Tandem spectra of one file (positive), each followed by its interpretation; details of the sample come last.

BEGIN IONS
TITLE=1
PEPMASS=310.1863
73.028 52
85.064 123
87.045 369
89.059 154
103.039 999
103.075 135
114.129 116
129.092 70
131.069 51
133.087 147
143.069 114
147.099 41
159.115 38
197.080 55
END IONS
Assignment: [M+NH4]+ of C13H24O7; best candidate, uncertain: C=CCOCCOCCOCCOCCOCC(=O)O. Likely class: Carboxylic acids and derivatives. (p = 0.51). Observed at 194 s.
Annotated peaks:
73.028 C3H5O2+
85.064 C5H9O+
87.045 C4H7O2+
89.059 C4H9O2+
103.039 C4H7O3+
103.075 C5H11O2+
131.069 C6H11O3+ loss of C7H17NO4
197.080 C10H13O4+ loss of C3H15NO3
Ranked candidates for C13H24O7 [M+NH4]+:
0.51 C=CCOCCOCCOCCOCCOCC(=O)O
0.03 C=CCOCCOCCOCCOCCOC(=O)CO (in silico)
0.46 other

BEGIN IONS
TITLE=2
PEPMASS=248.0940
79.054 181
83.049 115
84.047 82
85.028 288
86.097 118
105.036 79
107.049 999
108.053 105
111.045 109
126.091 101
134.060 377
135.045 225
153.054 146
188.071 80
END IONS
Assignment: Ion formula probably C10H18NO4S+. A better scan would help confirm this. (p = 0.72). Observed at 49 s.
Annotated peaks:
79.054 C6H7+ loss of C4H11NO4S
83.049 C5H7O+ loss of C5H11NO3S
85.028 C4H5O2+ loss of C6H13NO2S
105.036 C4H9OS+ loss of C6H9NO3
107.049 C7H7O+ loss of C3H11NO3S
135.045 C8H7O2+ loss of C2H11NO2S
153.054 C8H9O3+ loss of C2H9NOS

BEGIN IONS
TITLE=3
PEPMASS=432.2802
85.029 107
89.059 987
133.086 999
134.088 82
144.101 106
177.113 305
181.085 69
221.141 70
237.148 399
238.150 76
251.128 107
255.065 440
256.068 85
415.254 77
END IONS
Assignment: Ion formula probably C18H42NO10+. (p = 0.55). Observed at 177 s.
Annotated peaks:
85.029 C4H5O2+
89.059 C4H9O2+
133.086 C6H13O3+
144.101 C7H14NO2+
181.085 C10H13O3+
237.148 C14H21O3+ loss of C4H21NO7
415.254 C18H39O10+ loss of NH3

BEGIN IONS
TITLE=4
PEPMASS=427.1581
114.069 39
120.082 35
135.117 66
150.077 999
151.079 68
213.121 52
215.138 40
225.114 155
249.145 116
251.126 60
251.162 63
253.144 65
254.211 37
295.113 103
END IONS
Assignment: C16H23N6O8+; most likely C16H22N6O8 as [M+H]+. No structure assigned. Likely class: Purine nucleosides. (p = 0.81). Observed at 160 s.
Annotated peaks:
135.117 C10H15+
150.077 C6H8N5+
215.138 C10H19N2O3+
225.114 C13H13N4+
251.162 C11H19N6O+ loss of C5H4O7
253.144 C15H17N4+ loss of CH6N2O8
Ranked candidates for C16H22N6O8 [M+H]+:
0.51 CC(O)C(NC(=O)N(C)c1ncnc2c1ncn2C1OC(CO)C(O)C1O)C(=O)O
0.03 CN(C(=O)NC1OCC(O)C1O)c1ncnc2c1ncn2C1OC(CO)C(O)C1O
0.46 other

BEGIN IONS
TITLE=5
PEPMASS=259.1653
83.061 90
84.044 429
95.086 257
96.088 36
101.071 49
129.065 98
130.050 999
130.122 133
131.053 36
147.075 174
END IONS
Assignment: Tentatively 4-methylhexanoylglutamine, CCC(C)CCC(=O)NC(CCC(N)=O)C(=O)O or a related isomer (C12H22N2O4, [M+H]+). Likely class: Carboxylic acids and derivatives. (p = 0.52). Observed at 191 s.
Annotated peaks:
83.061 C4H7N2+ loss of C8H16O4
84.044 C4H6NO+ loss of C8H17NO3
95.086 C7H11+ loss of C5H12N2O4
101.071 C4H9N2O+ loss of C8H14O3
129.065 C5H9N2O2+ loss of C7H14O2
130.050 C5H8NO3+ loss of C7H15NO
130.122 C7H16NO+ loss of C5H7NO3
147.075 C5H11N2O3+ loss of C7H12O
Ranked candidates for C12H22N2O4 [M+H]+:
0.30 Gln-C7:0, CCCCCCC(=O)NC(CCC(N)=O)C(=O)O
0.14 4-methylhexanoylglutamine, CCC(C)CCC(=O)NC(CCC(N)=O)C(=O)O
0.04 CC(C)CCCC(=O)NC(CCC(N)=O)C(=O)O (in silico)
0.52 other

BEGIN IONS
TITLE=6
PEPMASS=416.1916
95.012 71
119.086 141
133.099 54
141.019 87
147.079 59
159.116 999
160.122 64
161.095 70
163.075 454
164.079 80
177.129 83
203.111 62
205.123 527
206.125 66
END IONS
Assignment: Small ions: 159.116 C12H15+, 119.086 C9H11+, 95.012 C5H3O2+. No confident formula. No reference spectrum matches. Observed at 209 s.

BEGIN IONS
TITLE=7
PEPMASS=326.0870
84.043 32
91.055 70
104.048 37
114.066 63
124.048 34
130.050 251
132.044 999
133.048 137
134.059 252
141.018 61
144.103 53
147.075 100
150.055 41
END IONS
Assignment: C14H16NO8+; most likely C14H15NO8 as [M+H]+. No structure assigned. (p = 0.89). Observed at 51 s.
Annotated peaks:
91.055 C7H7+
130.050 C5H8NO3+ loss of C9H8O5
132.044 C8H6NO+ loss of C6H10O7
134.059 C8H8NO+ loss of C6H8O7
141.018 C6H5O4+ loss of C8H11NO4
150.055 C8H8NO2+ loss of C6H8O6
Ranked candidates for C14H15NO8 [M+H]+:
0.20 O=C1Nc2ccccc2C1OC1OC(C(=O)O)C(O)C(O)C1O (in silico)
0.04 Dihyroxy-1H-indole glucuronide I, O=C(O)C1OC(Oc2cc3[nH]ccc3cc2O)C(O)C(O)C1O
0.76 other

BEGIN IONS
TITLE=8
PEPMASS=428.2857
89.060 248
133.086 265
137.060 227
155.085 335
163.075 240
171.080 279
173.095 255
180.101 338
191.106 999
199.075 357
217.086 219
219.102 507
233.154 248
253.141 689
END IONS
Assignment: The ion is C19H42NO9+. A better scan would help confirm this. (p = 0.94). Observed at 213 s.
Annotated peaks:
89.060 C4H9O2+
133.086 C6H13O3+
137.060 C8H9O2+
155.085 C12H11+
163.075 C10H11O2+
171.080 C12H11O+
173.095 C12H13O+
180.101 C10H14NO2+
191.106 C12H15O2+
199.075 C13H11O2+
217.086 C13H13O3+
233.154 C15H21O2+ loss of C4H21NO7

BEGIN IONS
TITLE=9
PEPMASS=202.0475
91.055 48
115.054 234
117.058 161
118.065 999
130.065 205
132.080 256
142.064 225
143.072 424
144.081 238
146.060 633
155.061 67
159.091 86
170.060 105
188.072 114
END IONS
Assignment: Ion formula probably C9H9NNaO3+. May be an in-source fragment. (p = 0.80). Observed at 56 s.
Annotated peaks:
115.054 C9H7+ loss of H2NNaO3
117.058 C8H7N+•
118.065 C8H8N+ loss of CHNaO3

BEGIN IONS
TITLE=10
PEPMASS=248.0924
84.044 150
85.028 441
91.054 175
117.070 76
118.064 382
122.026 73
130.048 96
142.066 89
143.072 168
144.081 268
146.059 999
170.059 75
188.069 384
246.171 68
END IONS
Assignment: C13H14NO4+; most likely C13H13NO4 as [M+H]+. No structure assigned. (p = 0.81). Observed at 83 s.
Annotated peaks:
84.044 C4H6NO+ loss of C9H8O3
85.028 C4H5O2+ loss of C9H9NO2
91.054 C7H7+ loss of C6H7NO4
117.070 C9H9+ loss of C4H5NO4
118.064 C8H8N+ loss of C5H6O4
142.066 C10H8N+ loss of C3H6O4
143.072 C10H9N+•
144.081 C10H10N+ loss of C3H4O4
146.059 C9H8NO+ loss of C4H6O3
170.059 C11H8NO+ loss of C2H6O3

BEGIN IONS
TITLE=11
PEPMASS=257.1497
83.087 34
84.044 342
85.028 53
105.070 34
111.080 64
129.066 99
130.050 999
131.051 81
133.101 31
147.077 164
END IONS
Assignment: C12H21N2O4+; most likely C12H20N2O4 as [M+H]+. No structure assigned. Likely class: Carboxylic acids and derivatives. (p = 0.71). Observed at 150 s.
Annotated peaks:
84.044 C4H6NO+ loss of C8H15NO3
85.028 C4H5O2+ loss of C8H16N2O2
111.080 C7H11O+ loss of C5H10N2O3
129.066 C5H9N2O2+ loss of C7H12O2
130.050 C5H8NO3+ loss of C7H13NO
147.077 C5H11N2O3+ loss of C7H10O
Ranked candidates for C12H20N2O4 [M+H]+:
0.17 N(2)-[(2E)-3-methylhex-2-enoyl]-glutamine, CCCC(C)=CC(=O)NC(CCC(N)=O)C(=O)O
0.06 5-amino-2-(hept-2-enoylamino)-5-oxopentanoic acid, CCCCC=CC(=O)NC(CCC(N)=O)C(=O)O (in silico)
0.77 other

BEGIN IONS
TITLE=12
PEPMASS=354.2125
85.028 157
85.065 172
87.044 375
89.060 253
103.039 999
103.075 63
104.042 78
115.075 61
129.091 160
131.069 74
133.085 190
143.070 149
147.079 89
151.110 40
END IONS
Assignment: [M+NH4]+ of C15H28O8; best candidate, uncertain: C=CCOCCOCCOCCOCCOCCOCC(=O)O. (p = 0.63). Observed at 204 s.
Annotated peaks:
85.028 C4H5O2+
85.065 C5H9O+
87.044 C4H7O2+
89.060 C4H9O2+
103.039 C4H7O3+
103.075 C5H11O2+
115.075 C6H11O2+
129.091 C7H13O2+
133.085 C6H13O3+
143.070 C7H11O3+
Ranked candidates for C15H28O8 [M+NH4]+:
0.63 C=CCOCCOCCOCCOCCOCCOCC(=O)O
0.37 other

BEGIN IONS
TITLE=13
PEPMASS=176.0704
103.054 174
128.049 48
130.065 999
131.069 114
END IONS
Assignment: Likely Indole-3-acetic acid, O=C(O)Cc1c[nH]c2ccccc12 (C10H9NO2, [M+H]+). Likely class: Indoles and derivatives. (p = 0.71). Observed at 162 s.
Annotated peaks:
103.054 C8H7+ loss of C2H3NO2
128.049 C9H6N+ loss of CH4O2
130.065 C9H8N+ indolylmethyl (quinolinium)
Ranked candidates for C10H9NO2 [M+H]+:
0.71 Indole-3-acetic acid, O=C(O)Cc1c[nH]c2ccccc12
0.29 other

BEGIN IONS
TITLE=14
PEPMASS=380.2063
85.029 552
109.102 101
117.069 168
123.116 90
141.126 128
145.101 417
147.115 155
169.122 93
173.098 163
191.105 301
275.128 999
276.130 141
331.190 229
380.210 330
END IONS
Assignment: Ranked ion formulas (unconfirmed): C20H30NO6+ (55% of fragment height). Assuming C20H30NO6+: main product ions: 275.128 C16H19O4+, 191.105 C12H15O2+, 169.122 C10H17O2+, 145.101 C11H13+, 141.126 C9H17O+, 123.116 C9H15+, 117.069 C9H9+, 85.029 C4H5O2+. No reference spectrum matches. Observed at 211 s.

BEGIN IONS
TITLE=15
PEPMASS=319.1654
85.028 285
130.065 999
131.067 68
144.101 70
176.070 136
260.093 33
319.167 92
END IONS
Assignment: [M+H]+ of C17H22N2O4; best candidate, uncertain: C[N+](C)(C)CC(CC(=O)[O-])OC(=O)Cc1c[nH]c2ccccc12. (p = 0.64). Observed at 171 s.
Annotated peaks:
85.028 C4H5O2+
130.065 C9H8N+ loss of C8H15NO4
176.070 C10H10NO2+ loss of C7H13NO2
319.167 C17H23N2O4+ precursor
Ranked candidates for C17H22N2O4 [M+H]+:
0.64 C[N+](C)(C)CC(CC(=O)[O-])OC(=O)Cc1c[nH]c2ccccc12
0.36 other

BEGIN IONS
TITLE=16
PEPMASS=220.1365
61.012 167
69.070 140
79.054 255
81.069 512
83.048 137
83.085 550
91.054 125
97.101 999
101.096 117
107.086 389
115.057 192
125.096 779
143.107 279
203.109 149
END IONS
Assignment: Ion formula probably C10H22NO2S+. The call may need more than this one scan. (p = 0.80). Observed at 210 s.
Annotated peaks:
69.070 C5H9+ loss of C5H13NO2S
79.054 C6H7+ loss of C4H15NO2S
81.069 C6H9+ loss of C4H13NO2S
83.048 C5H7O+ loss of C5H15NOS
83.085 C6H11+ loss of C4H11NO2S
91.054 C7H7+ loss of C3H15NO2S
97.101 C7H13+ loss of C3H9NO2S
101.096 C6H13O+ loss of C4H9NOS
115.057 C6H11S+ loss of C4H11NO2
125.096 C8H13O+ loss of C2H9NOS
143.107 C8H15O2+ loss of C2H7NS
203.109 C10H19O2S+ loss of NH3

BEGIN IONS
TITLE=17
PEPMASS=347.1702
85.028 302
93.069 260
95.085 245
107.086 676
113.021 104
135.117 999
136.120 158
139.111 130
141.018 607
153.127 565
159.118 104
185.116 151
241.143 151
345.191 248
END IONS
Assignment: C16H27O8+; most likely C16H26O8 as [M+H]+. No structure assigned. (p = 0.83). Observed at 199 s.
Annotated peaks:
85.028 C4H5O2+
93.069 C7H9+
95.085 C7H11+
107.086 C8H11+
135.117 C10H15+
139.111 C9H15O+
141.018 C6H5O4+
153.127 C10H17O+ loss of C6H10O7
185.116 C10H17O3+ loss of C6H10O5
241.143 C13H21O4+ loss of C3H6O4

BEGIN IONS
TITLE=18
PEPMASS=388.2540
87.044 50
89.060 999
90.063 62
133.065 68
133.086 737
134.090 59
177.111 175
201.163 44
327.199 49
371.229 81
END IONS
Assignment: Likely Octaethylene glycol, OCCOCCOCCOCCOCCOCCOCCOCCO (C16H34O9, [M+NH4]+). Likely class: Organooxygen compounds. (p = 0.88). Observed at 167 s.
Annotated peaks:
87.044 C4H7O2+
89.060 C4H9O2+ from *CCOCCO
133.065 C9H9O+
133.086 C6H13O3+ from *CCOCCOCCO
177.111 C8H17O4+ from *CCOCCOCCOCCO
201.163 C15H21+ loss of CH17NO9
Ranked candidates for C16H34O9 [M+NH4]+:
0.88 Octaethylene glycol, OCCOCCOCCOCCOCCOCCOCCOCCO
0.12 other

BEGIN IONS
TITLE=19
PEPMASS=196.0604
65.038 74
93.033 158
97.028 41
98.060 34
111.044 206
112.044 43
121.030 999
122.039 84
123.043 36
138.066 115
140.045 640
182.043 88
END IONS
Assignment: The ion is C9H10NO4+. A better scan would help confirm this. Some main peaks are unassigned, so the spectrum may be mixed. Observed at 52 s.

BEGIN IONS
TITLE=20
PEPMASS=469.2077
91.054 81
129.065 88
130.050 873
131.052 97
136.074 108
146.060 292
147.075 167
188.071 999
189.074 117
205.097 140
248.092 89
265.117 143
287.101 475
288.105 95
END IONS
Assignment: Ion formula probably C24H29N4O6+. Likely class: Carboxylic acids and derivatives. A better scan would help confirm this. (p = 0.74). Observed at 52 s.
Annotated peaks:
91.054 C7H7+
129.065 C5H9N2O2+
130.050 C5H8NO3+
146.060 C9H8NO+
188.071 C11H10NO2+
205.097 C11H13N2O2+
248.092 C13H14NO4+
265.117 C13H17N2O4+

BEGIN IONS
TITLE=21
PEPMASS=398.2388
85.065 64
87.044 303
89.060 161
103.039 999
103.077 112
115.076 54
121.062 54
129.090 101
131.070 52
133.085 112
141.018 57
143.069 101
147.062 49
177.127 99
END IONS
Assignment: [M+NH4]+ of C17H32O9; best candidate, uncertain: C=CCOCCOCCOCCOCCOCCOCCOCC(=O)O. (p = 0.51). Observed at 213 s.
Annotated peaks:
85.065 C5H9O+
87.044 C4H7O2+
89.060 C4H9O2+
103.039 C4H7O3+
115.076 C6H11O2+
129.090 C7H13O2+
131.070 C6H11O3+
133.085 C6H13O3+
141.018 C6H5O4+
143.069 C7H11O3+
177.127 C12H17O+
Ranked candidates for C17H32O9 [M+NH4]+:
0.51 C=CCOCCOCCOCCOCCOCCOCCOCC(=O)O
0.49 other

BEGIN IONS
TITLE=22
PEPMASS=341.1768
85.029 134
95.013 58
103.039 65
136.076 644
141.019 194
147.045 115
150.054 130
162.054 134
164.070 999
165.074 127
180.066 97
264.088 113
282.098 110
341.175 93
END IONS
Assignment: Small ions: 136.076 C8H10NO+, 103.039 C4H7O3+, 95.013 C5H3O2+. Often a marker: 136.076 (tyrosine immonium); isomers are possible. No confident formula. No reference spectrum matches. Observed at 155 s.

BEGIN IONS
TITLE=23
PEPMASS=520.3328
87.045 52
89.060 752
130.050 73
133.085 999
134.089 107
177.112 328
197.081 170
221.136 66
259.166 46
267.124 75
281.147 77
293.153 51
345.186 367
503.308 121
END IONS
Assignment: Likely undecaethylene glycol, OCCOCCOCCOCCOCCOCCOCCOCCOCCOCCOCCO (C22H46O12, [M+NH4]+). Likely class: Organooxygen compounds. (p = 0.84). Observed at 191 s.
Annotated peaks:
87.045 C4H7O2+
89.060 C4H9O2+ from *CCOCCO
133.085 C6H13O3+ from *CCOCCOCCO
177.112 C8H17O4+ from *CCOCCOCCOCCO
Ranked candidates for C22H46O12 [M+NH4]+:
0.84 undecaethylene glycol, OCCOCCOCCOCCOCCOCCOCCOCCOCCOCCOCCO
0.16 other

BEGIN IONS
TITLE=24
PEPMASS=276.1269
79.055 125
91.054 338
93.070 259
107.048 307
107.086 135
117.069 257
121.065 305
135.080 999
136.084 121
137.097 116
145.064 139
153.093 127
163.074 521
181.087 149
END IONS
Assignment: Ion formula probably C12H22NO4S+. (p = 0.66). Observed at 163 s.
Annotated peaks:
91.054 C7H7+ loss of C5H15NO4S
93.070 C7H9+ loss of C5H13NO4S
107.086 C8H11+ loss of C4H11NO4S
117.069 C9H9+ loss of C3H13NO4S
121.065 C8H9O+ loss of C4H13NO3S
135.080 C9H11O+ loss of C3H11NO3S
145.064 C10H9O+ loss of C2H13NO3S
163.074 C10H11O2+ loss of C2H11NO2S

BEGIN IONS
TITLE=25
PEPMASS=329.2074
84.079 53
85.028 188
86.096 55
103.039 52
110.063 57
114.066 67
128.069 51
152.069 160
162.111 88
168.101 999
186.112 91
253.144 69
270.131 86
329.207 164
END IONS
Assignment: C16H29N2O5+; most likely C16H28N2O5 as [M+H]+. No structure assigned. (p = 0.79). Observed at 135 s.
Annotated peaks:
85.028 C4H5O2+
86.096 C5H12N+
103.039 C4H7O3+
162.111 C7H16NO3+ loss of C9H13NO2
168.101 C9H14NO2+ loss of C7H15NO3
186.112 C9H16NO3+ loss of C7H13NO2
253.144 C14H21O4+ loss of C2H8N2O
329.207 C16H29N2O5+ precursor
Ranked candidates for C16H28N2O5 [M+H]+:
0.18 C[N+](C)(C)CC(CC(=O)[O-])OC(=O)CCC(=O)N1CCCCC1 (in silico)
0.82 other

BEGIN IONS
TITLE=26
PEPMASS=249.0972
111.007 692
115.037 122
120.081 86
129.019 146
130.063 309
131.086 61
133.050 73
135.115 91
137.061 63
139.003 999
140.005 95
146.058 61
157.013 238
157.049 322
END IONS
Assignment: Small ions: 120.081 C8H10N+. No confident formula. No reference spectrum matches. Observed at 176 s.

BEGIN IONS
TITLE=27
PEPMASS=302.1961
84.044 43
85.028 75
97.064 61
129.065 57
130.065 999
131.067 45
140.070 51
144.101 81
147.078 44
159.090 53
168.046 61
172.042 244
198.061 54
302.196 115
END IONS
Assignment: Ion formula probably C15H28NO5+. Likely class: Fatty Acyls. (p = 0.59). Observed at 136 s.
Annotated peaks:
84.044 C4H6NO+
85.028 C4H5O2+
97.064 C6H9O+
130.065 C9H8N+ loss of C6H20O5
140.070 C7H10NO2+ loss of C8H18O3
144.101 C7H14NO2+ loss of C8H14O3
302.196 C15H28NO5+ precursor

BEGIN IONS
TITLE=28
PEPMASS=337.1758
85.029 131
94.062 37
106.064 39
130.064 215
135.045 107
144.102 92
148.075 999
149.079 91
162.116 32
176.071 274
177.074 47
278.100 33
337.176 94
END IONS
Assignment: Ion formula probably C17H25N2O5+. (p = 0.66). Observed at 173 s.
Annotated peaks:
85.029 C4H5O2+
130.064 C9H8N+
135.045 C8H7O2+
144.102 C7H14NO2+ loss of C10H11NO3
148.075 C9H10NO+ loss of C8H15NO4
176.071 C10H10NO2+ loss of C7H15NO3
337.176 C17H25N2O5+ precursor
Ranked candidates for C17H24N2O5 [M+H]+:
0.14 C[N+](C)(C)CC(CC(=O)[O-])OC(=O)CCC(=O)Nc1ccccc1 (in silico)
0.86 other

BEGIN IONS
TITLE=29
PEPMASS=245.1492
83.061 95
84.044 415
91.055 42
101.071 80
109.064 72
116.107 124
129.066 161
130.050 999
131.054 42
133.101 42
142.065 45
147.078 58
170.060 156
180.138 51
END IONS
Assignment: Likely hexanoylglutamine, CCCCCC(=O)NC(CCC(N)=O)C(=O)O (C11H20N2O4, [M+H]+). Likely class: Carboxylic acids and derivatives. (p = 0.75). Observed at 153 s.
Annotated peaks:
83.061 C4H7N2+ loss of C7H14O4
84.044 C4H6NO+ loss of C7H15NO3
91.055 C7H7+ loss of C4H14N2O4
101.071 C4H9N2O+ loss of C7H12O3
109.064 C7H9O+ loss of C4H12N2O3
116.107 C6H14NO+ from *NC(=O)CCCCC
129.066 C5H9N2O2+ loss of C6H12O2
130.050 C5H8NO3+ from *C(CCC(N)=O)C(=O)O
133.101 C10H13+ loss of CH8N2O4
142.065 C10H8N+ loss of CH13NO4
Ranked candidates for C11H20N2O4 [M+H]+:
0.75 hexanoylglutamine, CCCCCC(=O)NC(CCC(N)=O)C(=O)O
0.25 other

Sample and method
Source: Homo sapiens
Instrument: maXis
Study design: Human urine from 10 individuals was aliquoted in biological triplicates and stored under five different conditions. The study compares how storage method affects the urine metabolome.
Sample: treatment: storage in freezer for 3 months; material: urine
Dataset: Urine Storage Study 5.16.22
Keywords: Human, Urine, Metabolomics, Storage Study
